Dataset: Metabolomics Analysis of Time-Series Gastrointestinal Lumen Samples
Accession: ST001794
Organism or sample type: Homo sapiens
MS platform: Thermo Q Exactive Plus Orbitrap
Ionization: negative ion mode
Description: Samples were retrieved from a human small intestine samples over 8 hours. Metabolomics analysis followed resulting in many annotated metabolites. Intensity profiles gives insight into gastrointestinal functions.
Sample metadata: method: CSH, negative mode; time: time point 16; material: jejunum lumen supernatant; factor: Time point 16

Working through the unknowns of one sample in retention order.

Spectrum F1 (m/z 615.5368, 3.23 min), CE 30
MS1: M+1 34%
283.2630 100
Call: Best ion formula, uncertain: C40H71O4-. This scan alone may not settle the call. (p = 0.80).
Assigned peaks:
  283.2630: C18H35O2-

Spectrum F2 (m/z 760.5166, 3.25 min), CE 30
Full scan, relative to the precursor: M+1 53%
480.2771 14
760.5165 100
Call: Best ion formula, uncertain: C44H74NO7S-. (p = 0.53).
Assigned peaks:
  480.2771: C26H42NO5S-
  760.5165: C44H74NO7S- (precursor)
Candidates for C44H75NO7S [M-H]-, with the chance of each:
  CCCCCC=CCC=CCCCCCCCC(=O)OC1CCC2(C)C(CCC3C2CC(O)C2(C)C(C(C)CCC(=O)NCCS(=O)(=O)O)CCC32)C1, p=33%
  other, p=67%

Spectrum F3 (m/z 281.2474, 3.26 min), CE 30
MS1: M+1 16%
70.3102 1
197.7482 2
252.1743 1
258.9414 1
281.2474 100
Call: The ion is C18H33O2-. This scan alone may not settle the call.

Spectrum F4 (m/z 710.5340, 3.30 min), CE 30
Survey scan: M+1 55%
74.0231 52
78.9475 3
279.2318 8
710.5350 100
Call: Best ion formula, uncertain: C44H72NO6-. This scan alone may not settle the call.

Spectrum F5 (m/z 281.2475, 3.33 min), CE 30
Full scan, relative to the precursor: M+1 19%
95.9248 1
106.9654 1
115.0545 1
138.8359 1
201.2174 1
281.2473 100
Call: Best ion formula, uncertain: C18H33O2-. Possibly formed in the source.

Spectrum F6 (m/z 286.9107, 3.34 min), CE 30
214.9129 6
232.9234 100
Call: Reads as inorganic or metal-containing ion. This scan alone may not settle the call. (p = 0.78)

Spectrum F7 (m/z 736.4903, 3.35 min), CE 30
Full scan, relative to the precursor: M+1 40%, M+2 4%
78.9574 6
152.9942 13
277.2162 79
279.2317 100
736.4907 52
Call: Tentatively the lipid PE 36:5 (C41H72NO8P, [M-H]-). (p = 0.53).
Assigned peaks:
  152.9942: C3H6O5P-
  277.2162: C18H29O2-
  279.2317: C18H31O2-
  736.4907: C41H71NO8P- (precursor)

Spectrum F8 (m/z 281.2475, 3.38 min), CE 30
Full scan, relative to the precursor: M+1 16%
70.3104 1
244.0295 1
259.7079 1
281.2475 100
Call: Best ion formula, uncertain: C18H33O2-. This scan alone may not settle the call.

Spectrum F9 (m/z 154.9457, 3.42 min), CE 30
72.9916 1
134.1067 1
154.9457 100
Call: Reads as inorganic or metal-containing ion. This scan alone may not settle the call. (p = 0.76)

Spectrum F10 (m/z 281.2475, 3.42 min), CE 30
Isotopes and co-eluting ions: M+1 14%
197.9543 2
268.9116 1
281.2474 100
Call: Best ion formula, uncertain: C18H33O2-. This scan alone may not settle the call.

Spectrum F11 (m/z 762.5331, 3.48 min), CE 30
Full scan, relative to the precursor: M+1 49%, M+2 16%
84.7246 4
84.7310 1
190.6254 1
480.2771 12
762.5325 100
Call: C44H76NO7S-; most likely C44H77NO7S as [M-H]-. No structure assigned. This scan alone may not settle the call. (p = 0.75).
Assigned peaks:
  480.2771: C26H42NO5S-
  762.5325: C44H76NO7S- (precursor)
Candidates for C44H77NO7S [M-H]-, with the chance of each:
  CCCCCCCCC=CCCCCCCCC(=O)OC1CCC2(C)C(CCC3C2CC(O)C2(C)C(C(C)CCC(=O)NCCS(=O)(=O)O)CCC32)C1, p=34%
  other, p=66%

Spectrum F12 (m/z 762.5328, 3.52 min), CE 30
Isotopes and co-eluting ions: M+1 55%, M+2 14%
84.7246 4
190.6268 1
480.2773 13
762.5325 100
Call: C44H76NO7S-; most likely C44H77NO7S as [M-H]-. No structure assigned. This scan alone may not settle the call. (p = 0.75).
Assigned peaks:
  480.2773: C26H42NO5S-
  762.5325: C44H76NO7S- (precursor)
Candidates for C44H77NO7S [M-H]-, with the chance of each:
  CCCCCCCCC=CCCCCCCCC(=O)OC1CCC2(C)C(CCC3C2CC(O)C2(C)C(C(C)CCC(=O)NCCS(=O)(=O)O)CCC32)C1, p=34%
  other, p=66%

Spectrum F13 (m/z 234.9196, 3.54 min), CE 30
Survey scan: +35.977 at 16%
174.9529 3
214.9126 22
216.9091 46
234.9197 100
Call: Reads as inorganic or metal-containing ion. This scan alone may not settle the call. (p = 0.78)

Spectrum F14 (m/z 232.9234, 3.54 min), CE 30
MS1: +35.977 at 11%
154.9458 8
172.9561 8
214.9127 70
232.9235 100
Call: Reads as inorganic or metal-containing ion. (p = 0.80)

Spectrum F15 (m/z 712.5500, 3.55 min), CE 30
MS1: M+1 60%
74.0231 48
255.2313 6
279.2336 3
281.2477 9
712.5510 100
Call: C44H74NO6-; most likely C44H75NO6 as [M-H]-. No structure assigned.
